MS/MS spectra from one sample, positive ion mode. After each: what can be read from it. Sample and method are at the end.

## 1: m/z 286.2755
	79.055(227) C6H7+
	81.070(256) C6H9+
	82.064(235) C5H8N+
	93.068(148)
	95.086(184) C7H11+
	131.089(169)
	238.254(329) C16H32N+ (CH4O2 lost)
	250.251(354) C17H32N+ (2 H2O lost)
	268.263(1000) C17H34NO+ (H2O lost)
	269.264(204)
Annotation?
C17H36NO2+; most likely C17H35NO2 as [M+H]+. No structure assigned. Retention 3.3 min.

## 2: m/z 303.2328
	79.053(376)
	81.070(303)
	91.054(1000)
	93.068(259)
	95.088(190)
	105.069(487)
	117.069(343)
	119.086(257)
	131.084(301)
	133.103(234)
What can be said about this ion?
Low-mass fragments fit 81.070 C6H9+. Retention 4.0 min.

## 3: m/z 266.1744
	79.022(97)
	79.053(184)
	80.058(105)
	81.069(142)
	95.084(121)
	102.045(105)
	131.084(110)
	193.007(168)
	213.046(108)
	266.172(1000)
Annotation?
Best ion formula, uncertain: C15H24NO3+. Retention 2.9 min.

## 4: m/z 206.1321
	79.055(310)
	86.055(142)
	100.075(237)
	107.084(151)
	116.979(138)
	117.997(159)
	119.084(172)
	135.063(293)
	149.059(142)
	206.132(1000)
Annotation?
Low-mass fragments fit 79.055 C6H7+. Retention 3.1 min.

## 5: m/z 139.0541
	79.022(1000) C2H7OS+ (CH4N2O lost)
	81.018(102)
	93.956(114)
	97.045(55)
	98.978(134)
	101.952(71)
	115.962(150)
	116.967(213)
	128.952(165)
Identity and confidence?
Best ion formula, uncertain: C3H11N2O2S+. Retention 4.5 min.

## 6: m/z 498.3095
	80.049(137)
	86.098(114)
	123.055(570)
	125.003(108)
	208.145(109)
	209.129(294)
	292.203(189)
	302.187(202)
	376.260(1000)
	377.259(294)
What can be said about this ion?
Low-mass fragments fit 86.098 C5H12N+. Formula candidates: C23H50NO6P2+, score 0.12. Retention 3.4 min.

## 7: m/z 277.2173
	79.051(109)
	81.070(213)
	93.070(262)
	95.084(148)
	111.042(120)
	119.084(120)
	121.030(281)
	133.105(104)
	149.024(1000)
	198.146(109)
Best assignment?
Best ion formula, uncertain: C18H29O2+. Some main peaks are unassigned, so the spectrum may be mixed. Retention 4.2 min.

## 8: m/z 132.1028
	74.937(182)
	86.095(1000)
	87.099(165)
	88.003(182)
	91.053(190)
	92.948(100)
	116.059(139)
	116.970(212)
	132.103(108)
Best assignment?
C6H14NO2+; most likely C6H13NO2 as [M+H]+. No structure assigned. Retention 4.8 min.

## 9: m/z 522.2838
	81.069(92) C6H9+
	86.097(522) C5H12N+
	88.038(74) C3H6NO2+
	95.086(97) C7H11+
	98.985(178) H4O4P+
	104.106(196) C5H14NO+
	125.000(365) C2H6O4P+
	184.073(1000) C5H15NO4P+
	337.274(160) C21H37O3+
	339.293(114) C21H39O3+
What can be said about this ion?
Tentatively the lipid LPS 18:2 (C24H44NO9P, [M+H]+). A better scan would help confirm this. Retention 4.5 min.

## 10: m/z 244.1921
	81.070(480) C6H9+
	83.084(708) C6H11+
	93.069(629) C7H9+
	105.072(292)
	107.086(262) C8H11+
	163.147(271) C12H19+ (CH7NO3 lost)
	173.129(275)
	180.174(515) C12H22N+ (CH2O2 + H2O lost)
	181.158(375) C12H21O+ (CH5NO2 lost)
	226.184(1000)
Which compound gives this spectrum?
The ion is C13H26NO3+. Retention 3.2 min.

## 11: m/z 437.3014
	81.069(138) C6H9+
	86.094(109)
	91.050(111) C2H7N2O2+
	93.069(171) C7H9+
	125.001(202)
	184.071(276)
	210.109(143)
	405.272(1000) C23H37N2O4+ (CH4O lost)
	406.272(208)
	437.300(471) precursor
What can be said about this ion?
Best ion formula, uncertain: C24H41N2O5+. Retention 3.0 min.

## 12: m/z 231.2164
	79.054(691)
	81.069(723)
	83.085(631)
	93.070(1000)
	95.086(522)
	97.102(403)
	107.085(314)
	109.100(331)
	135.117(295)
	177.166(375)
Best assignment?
Unassigned. Retention 2.9 min.

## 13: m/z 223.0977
	79.056(75) C6H7+
	81.068(66) C6H9+
	105.044(77)
	114.947(66)
	121.036(185)
	122.075(62)
	149.023(1000) C8H5O3+ (C4H10O lost)
	150.026(121)
	169.998(65)
	177.050(109)
What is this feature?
C12H15O4+; most likely C12H14O4 as [M+H]+. No structure assigned. Retention 3.2 min.
Structure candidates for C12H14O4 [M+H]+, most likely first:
  Diethyl phthalate, CCOC(=O)c1ccccc1C(=O)OCC: 35%
  Monobutyl phthalate, CCCCOC(=O)c1ccccc1C(=O)O: 5%
  something else: 60%

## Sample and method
Sample origin: Mus musculus
Mass spectrometer: maXis
Material: footpad tissue
Dataset: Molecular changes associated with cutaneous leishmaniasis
